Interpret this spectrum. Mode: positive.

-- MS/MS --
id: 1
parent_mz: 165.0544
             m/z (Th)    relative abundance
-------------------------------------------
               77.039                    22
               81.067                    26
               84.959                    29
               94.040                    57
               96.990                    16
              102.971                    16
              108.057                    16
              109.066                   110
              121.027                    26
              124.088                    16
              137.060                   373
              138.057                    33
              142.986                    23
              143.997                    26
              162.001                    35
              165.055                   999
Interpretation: The ion is C9H9O3+. This scan alone may not settle the call. It comes off at 91 s.
Assigned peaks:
  m/z 77.039 C6H5+
  m/z 109.066 C7H9O+
  m/z 121.027 C7H5O2+
  m/z 137.060 C8H9O2+
  m/z 165.055 C9H9O3+ (precursor)

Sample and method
Organism: Citrus sinensis
Acquired on: maXis 4G
Preparation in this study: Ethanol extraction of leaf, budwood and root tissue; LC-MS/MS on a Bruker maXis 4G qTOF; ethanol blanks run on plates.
Genotype: rootstock Swingle
Material: Roots
Health: Survivor
Disease rating: 1
Setting: orchard grove
Extract: ethanol
Strain: Hamlin scion
Study: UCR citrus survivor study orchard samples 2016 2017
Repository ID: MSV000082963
